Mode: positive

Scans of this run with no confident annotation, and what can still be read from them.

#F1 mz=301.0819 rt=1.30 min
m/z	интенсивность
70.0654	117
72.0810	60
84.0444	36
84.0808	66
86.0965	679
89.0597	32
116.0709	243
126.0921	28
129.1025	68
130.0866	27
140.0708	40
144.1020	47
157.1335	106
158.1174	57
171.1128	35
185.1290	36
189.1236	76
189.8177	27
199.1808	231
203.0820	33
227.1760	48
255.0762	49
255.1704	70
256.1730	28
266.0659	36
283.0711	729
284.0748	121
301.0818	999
Likely formula C15H12N2O5 ([M+H]+, ion C15H13N2O5+).

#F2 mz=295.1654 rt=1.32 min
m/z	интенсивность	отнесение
70.0654	36
84.0445	52	C4H6NO+
86.0965	999	C5H12N+
87.0998	41
120.0810	138	C8H10N+
136.0762	62	C8H10NO+
165.0545	52	C9H9O3+
166.0864	141	C9H12NO2+
182.0815	126	C9H12NO3+
210.0875	85
231.1128	85	C13H15N2O2+
277.1184	47
295.1649	80	C15H23N2O4+ precursor
[M+H]+ of C15H22N2O4; a weak lead is H-Leu-Tyr-OH, CC(C)CC(N)C(=O)NC(Cc1ccc(O)cc1)C(=O)O or something close to it.
Ranked candidates for C15H22N2O4 [M+H]+: H-Leu-Tyr-OH, CC(C)CC(N)C(=O)NC(Cc1ccc(O)cc1)C(=O)O: 0.54; Ile-Tyr, CCC(C)C(N)C(=O)NC(Cc1ccc(O)cc1)C(=O)O: 0.11; none of these: 0.35

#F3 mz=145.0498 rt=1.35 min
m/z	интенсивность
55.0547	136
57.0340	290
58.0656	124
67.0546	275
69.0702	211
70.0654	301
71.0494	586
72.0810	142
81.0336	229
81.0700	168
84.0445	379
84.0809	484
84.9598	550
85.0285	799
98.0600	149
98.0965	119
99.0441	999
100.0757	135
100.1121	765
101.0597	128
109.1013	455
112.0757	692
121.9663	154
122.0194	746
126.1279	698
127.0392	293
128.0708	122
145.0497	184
Mass differences fit H2O to 127.0392, CH2O2 to 99.0441, C2H4O2 to 85.0285, C2H2O3 to 71.0494. Low-mass fragments fit 127.0392 C6H7O3+, 101.0597 C5H9O2+, 99.0441 C5H7O2+, 85.0285 C4H5O2+, 84.0445 C4H6NO+, 81.0336 C5H5O+, 71.0494 C4H7O+, 69.0702 C5H9+, 67.0546 C5H7+, 57.0340 C3H5O+, 55.0547 C4H7+.

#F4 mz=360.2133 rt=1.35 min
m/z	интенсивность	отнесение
70.0654	39
72.0811	35
86.0965	999	C5H12N+
87.0999	59
116.0710	67	C5H10NO2+
164.1071	76	C10H14NO+
194.0816	31
199.1809	350	C11H23N2O+
200.1285	331	C10H18NO3+
200.1842	46
203.1033	40	C8H15N2O4+
218.1386	45	C10H20NO4+
227.1753	114	C12H23N2O2+
231.0975	32
247.1289	83	C10H19N2O5+
307.1649	189	C16H23N2O4+
325.1757	141	C16H25N2O5+
343.1863	49	C16H27N2O6+
[M+H]+ of C16H29N3O6; a weak lead is Leu-Leu-Asp, CC(C)CC(N)C(=O)NC(CC(C)C)C(=O)NC(CC(=O)O)C(=O)O or something close to it.
Ranked candidates for C16H29N3O6 [M+H]+: Leu-Leu-Asp, CC(C)CC(N)C(=O)NC(CC(C)C)C(=O)NC(CC(=O)O)C(=O)O: 0.30; Leu-Ile-Asp, CCC(C)C(NC(=O)C(N)CC(C)C)C(=O)NC(CC(=O)O)C(=O)O: 0.07; Ile-Leu-Asp, CCC(C)C(N)C(=O)NC(CC(C)C)C(=O)NC(CC(=O)O)C(=O)O: 0.05; Ile-Ile-Asp, CCC(C)C(N)C(=O)NC(C(=O)NC(CC(=O)O)C(=O)O)C(C)CC: 0.05; none of these: 0.53

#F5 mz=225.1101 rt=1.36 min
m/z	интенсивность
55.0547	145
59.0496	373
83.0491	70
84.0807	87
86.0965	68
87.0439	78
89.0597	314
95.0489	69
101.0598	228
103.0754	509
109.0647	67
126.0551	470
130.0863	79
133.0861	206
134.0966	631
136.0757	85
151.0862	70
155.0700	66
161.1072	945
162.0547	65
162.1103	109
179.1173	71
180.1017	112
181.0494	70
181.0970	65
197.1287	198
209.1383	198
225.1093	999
Likely formula C10H18O4 ([M+Na]+, ion C10H18NaO4+).

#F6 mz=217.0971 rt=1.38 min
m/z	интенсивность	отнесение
69.0450	472	C3H5N2+
72.0810	65
79.0544	39	C6H7+
83.0493	22	C5H7O+
84.0809	34
86.0964	41
87.0441	36	C4H7O2+
99.0441	27	C5H7O2+
101.0598	43	C5H9O2+
103.0542	166	C8H7+
104.0576	23
107.0493	119	C7H7O+
121.0649	21	C8H9O+
125.0600	29	C7H9O2+
131.0493	258	C9H7O+
135.0807	31	C9H11O+
149.0597	32	C9H9O2+
154.1227	50
165.0909	41
172.0969	25
172.1332	80
172.9429	36
172.9524	50
173.1078	37	C11H13N2+
181.0860	50
183.1017	44
190.9534	30
217.0971	999	C12H13N2O2+ precursor
Likely formula C12H12N2O2 ([M+H]+, ion C12H13N2O2+).
Ranked candidates for C12H12N2O2 [M+H]+: 2-imidazol-1-yl-3-phenylpropanoic acid, O=C(O)C(Cc1ccccc1)n1ccnc1: 0.35; none of these: 0.65

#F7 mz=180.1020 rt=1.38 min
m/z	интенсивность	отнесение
58.0656	449	C3H8N+
69.0337	55	C4H5O+
70.9420	42
72.0810	42	C4H10N+
83.0492	39
84.9597	48
85.0285	134	C4H5O2+
93.0699	122	C7H9+
99.0440	62	C5H7O2+
105.0336	168	C7H5O+
111.9684	335
120.0809	426	C8H10N+
121.0651	102	C8H9O+
121.0844	51
121.1014	109	C9H13+
123.0443	94	C7H7O2+
127.0392	88
129.9793	82
135.0808	70	C9H11O+
139.0756	41	C8H11O2+
139.9636	74
148.0394	46
149.0599	236	C9H9O2+
157.9738	53
163.0389	999
163.0752	56	C10H11O2+
164.0421	119
180.1021	122	C10H14NO2+ precursor
Likely formula C10H13NO2 ([M+H]+, ion C10H14NO2+).

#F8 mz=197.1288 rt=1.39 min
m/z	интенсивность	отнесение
69.0702	12	C5H9+
72.0810	7
73.0286	9
83.0605	223	C4H7N2+
84.0639	11
85.0284	14	C4H5O2+
95.0491	12	C6H7O+
127.0388	11
153.0911	8
181.0861	8
197.1288	999	C10H17N2O2+ precursor
Best ion formula, uncertain: C10H17N2O2+.
Ranked candidates for C10H17N2O2 [M]+: 6-(3-methylimidazol-3-ium-1-yl)hexanoic acid, C[n+]1ccn(CCCCCC(=O)O)c1: 0.22; none of these: 0.78

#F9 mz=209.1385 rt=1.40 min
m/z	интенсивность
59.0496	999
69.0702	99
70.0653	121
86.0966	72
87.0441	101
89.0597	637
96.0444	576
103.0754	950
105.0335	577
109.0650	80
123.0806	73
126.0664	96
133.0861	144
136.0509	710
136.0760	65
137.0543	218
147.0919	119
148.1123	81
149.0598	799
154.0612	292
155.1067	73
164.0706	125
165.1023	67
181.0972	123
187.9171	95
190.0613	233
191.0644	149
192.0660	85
Low-mass fragments fit 165.1023 C9H13N2O+, 147.0919 C9H11N2+, 136.0760 C8H10NO+, 133.0861 C6H13O3+, 126.0664 C5H8N3O+, 103.0754 C5H11O2+, 96.0444 C5H6NO+, 89.0597 C4H9O2+, 86.0966 C5H12N+, 70.0653 C4H8N+, 59.0496 C3H7O+.

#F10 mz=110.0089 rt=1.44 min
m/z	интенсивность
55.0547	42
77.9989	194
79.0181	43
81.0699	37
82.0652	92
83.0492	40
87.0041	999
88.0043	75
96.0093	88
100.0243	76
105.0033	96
Reads as magnesium adduct ion (MgC3H4NO2+).

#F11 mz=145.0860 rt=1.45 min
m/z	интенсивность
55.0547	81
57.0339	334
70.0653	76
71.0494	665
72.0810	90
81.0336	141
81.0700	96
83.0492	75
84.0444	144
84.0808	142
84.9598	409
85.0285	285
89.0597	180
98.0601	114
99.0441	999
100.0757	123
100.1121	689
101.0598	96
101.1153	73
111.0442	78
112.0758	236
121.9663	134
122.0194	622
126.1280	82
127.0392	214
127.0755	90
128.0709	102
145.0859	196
Mass differences fit C2H6O to 99.0441. Low-mass fragments fit 127.0755 C7H11O2+, 101.0598 C5H9O2+, 100.0757 C5H10NO+, 99.0441 C5H7O2+, 98.0601 C5H8NO+, 89.0597 C4H9O2+, 85.0285 C4H5O2+, 84.0808 C5H10N+, 84.0444 C4H6NO+, 83.0492 C5H7O+, 81.0700 C6H9+, 72.0810 C4H10N+, 71.0494 C4H7O+, 70.0653 C4H8N+, 57.0339 C3H5O+, 55.0547 C4H7+.

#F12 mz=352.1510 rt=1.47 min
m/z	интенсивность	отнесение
70.0654	48	C4H8N+
72.0811	97	C4H10N+
84.0445	182	C4H6NO+
84.0809	60	C5H10N+
86.0964	79	C5H12N+
96.0442	125	C5H6NO+
102.0549	329	C4H8NO2+
110.0714	54	C5H8N3+
114.0551	30
120.0810	941	C8H10N+
121.0843	107
124.0396	295	C6H6NO2+
125.0429	38
141.0661	999	C6H9N2O2+
142.0501	66	C6H8NO3+
142.0696	81
143.1180	32
159.0765	930	C6H11N2O3+
160.0798	63
161.0924	33
166.0864	675	C9H12NO2+
167.0899	80
170.0449	60	C7H8NO4+
187.0717	400	C7H11N2O4+
231.1131	51	C13H15N2O2+
277.1186	48	C14H17N2O4+
283.8246	31
[M+H]+ of C16H21N3O6; a weak lead is Gly-Glu-Phe, NCC(=O)NC(CCC(=O)O)C(=O)NC(Cc1ccccc1)C(=O)O or something close to it. Class: Carboxylic acids and derivatives.
Ranked candidates for C16H21N3O6 [M+H]+: Gly-Glu-Phe, NCC(=O)NC(CCC(=O)O)C(=O)NC(Cc1ccccc1)C(=O)O: 0.67; Glu-Gly-Phe, NC(CCC(=O)O)C(=O)NCC(=O)NC(Cc1ccccc1)C(=O)O: 0.04; none of these: 0.29

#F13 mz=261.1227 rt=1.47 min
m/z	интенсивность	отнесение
70.0654	999	C4H8N+
84.0444	60	C4H6NO+
84.0808	53	C5H10N+
86.0965	108	C5H12N+
95.0492	76	C6H7O+
98.0602	58	C5H8NO+
99.0442	55	C5H7O2+
104.0529	66
107.0492	98	C7H7O+
109.0650	61	C7H9O+
120.0809	108	C8H10N+
123.0808	49	C8H11O+
128.0710	55	C6H10NO2+
132.0294	170
136.0760	271	C8H10NO+
153.0912	70	C9H13O2+
154.0738	55
155.0814	93	C7H11N2O2+
164.9208	171
166.0863	48	C9H12NO2+
188.0926	46
198.1130	47
209.1179	58
214.1442	55
215.1474	46
233.1286	59	C13H17N2O2+
239.0228	122
261.1231	547	C14H17N2O3+ precursor
Likely cyclo(tyrosyl-prolyl), O=C1NC(Cc2ccc(O)cc2)C(=O)N2CCCC12 or a close isomer (C14H16N2O3, [M+H]+).
Ranked candidates for C14H16N2O3 [M+H]+: cyclo(tyrosyl-prolyl), O=C1NC(Cc2ccc(O)cc2)C(=O)N2CCCC12: 0.35; none of these: 0.65

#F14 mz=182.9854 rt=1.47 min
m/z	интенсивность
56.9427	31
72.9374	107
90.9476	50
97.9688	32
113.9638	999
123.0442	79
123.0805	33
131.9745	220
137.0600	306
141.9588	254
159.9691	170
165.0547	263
Likely inorganic or metal-containing ion.

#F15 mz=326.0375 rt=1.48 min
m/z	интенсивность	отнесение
70.0656	140	C4H8N+
72.0811	78
84.0808	68
86.0965	92
95.0607	59	C5H7N2+
101.0600	66	C5H9O2+
102.0156	62
110.0716	68	C5H8N3+
120.0810	87	C8H10N+
125.0714	78	C6H9N2O+
130.0867	67
156.0768	126
225.1238	108
232.0291	189	C9H6N5OS+
233.0362	449	C9H7N5OS+•
233.8353	58
234.0449	80	C9H8N5OS+
246.0448	176	C10H8N5OS+
260.0240	221	C10H6N5O2S+
261.0312	330	C10H7N5O2S+•
262.0345	107
272.1689	61
279.0239	90	C10H9N5OS2+•
280.0321	89	C10H10N5OS2+
308.0266	863	C11H10N5O2S2+
309.0295	108
310.0232	106
326.0373	999	C11H12N5O3S2+ precursor
[M+H]+ of C11H11N5O3S2, probably Urothion, CSc1c(C(O)CO)sc2nc3nc(N)[nH]c(=O)c3nc12. Class: Pteridines and derivatives.
Ranked candidates for C11H11N5O3S2 [M+H]+: Urothion, CSc1c(C(O)CO)sc2nc3nc(N)[nH]c(=O)c3nc12: 0.75; none of these: 0.25

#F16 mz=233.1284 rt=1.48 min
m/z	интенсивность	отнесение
74.0603	65	C3H8NO+
84.0808	41	C5H10N+
86.0965	49	C5H12N+
97.0648	39
102.0550	999	C4H8NO2+
103.0584	49
113.9638	303
118.0651	31
131.9745	59
144.0811	48	C10H10N+
146.0602	279	C9H8NO+
155.0706	34
158.1175	61
170.9137	44
181.0860	49
188.0709	776	C11H10NO2+
188.9247	30
189.0741	105
193.9302	142
199.0972	45
211.9409	80
217.1076	43
233.1282	142	C13H17N2O2+ precursor
[M+H]+ of C13H16N2O2; best candidate, uncertain: 2-(dimethylamino)-3-(1H-indol-3-yl)propanoic acid, CN(C)C(Cc1c[nH]c2ccccc12)C(=O)O.
Ranked candidates for C13H16N2O2 [M+H]+: 2-(dimethylamino)-3-(1H-indol-3-yl)propanoic acid, CN(C)C(Cc1c[nH]c2ccccc12)C(=O)O: 0.69; none of these: 0.31

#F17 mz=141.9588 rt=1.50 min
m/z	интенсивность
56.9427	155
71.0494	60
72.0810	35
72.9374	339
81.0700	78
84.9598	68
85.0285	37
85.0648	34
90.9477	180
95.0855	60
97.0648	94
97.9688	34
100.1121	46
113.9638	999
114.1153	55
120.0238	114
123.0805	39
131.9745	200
Likely inorganic or metal-containing ion.

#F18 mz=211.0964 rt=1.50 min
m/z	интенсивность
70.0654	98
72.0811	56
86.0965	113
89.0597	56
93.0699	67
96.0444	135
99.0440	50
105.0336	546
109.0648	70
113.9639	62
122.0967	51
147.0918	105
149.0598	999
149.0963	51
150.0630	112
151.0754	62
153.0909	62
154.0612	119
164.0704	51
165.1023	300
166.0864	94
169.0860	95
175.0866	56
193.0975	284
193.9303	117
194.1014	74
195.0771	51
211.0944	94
Low-mass fragments fit 165.1023 C9H13N2O+, 154.0612 C6H8N3O2+, 149.0963 C10H13O+, 147.0918 C9H11N2+, 109.0648 C7H9O+, 93.0699 C7H9+, 89.0597 C4H9O2+, 72.0811 C4H10N+, 70.0654 C4H8N+.

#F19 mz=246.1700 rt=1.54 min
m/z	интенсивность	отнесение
56.0500	33
60.0812	518	C3H10N+
74.0239	96	C2H4NO2+
85.0649	53	C5H9O+
86.0965	47	C5H12N+
95.0855	31
107.0856	36
121.1013	70	C9H13+
124.0872	76
138.1280	52	C9H16N+
144.0809	57	C10H10N+
146.0602	431
149.0964	60	C10H13O+
165.0910	82	C10H13O2+
166.1227	270	C10H16NO+
167.1068	99	C10H15O2+
170.0599	31
183.1019	177	C10H15O3+
184.1336	731	C10H18NO2+
188.0709	999
189.0742	55
202.1441	136	C10H20NO3+
212.1282	73	C11H18NO3+
224.9273	38
230.1388	105	C11H20NO4+
Ion formula C12H24NO4+; adduct and structure open.
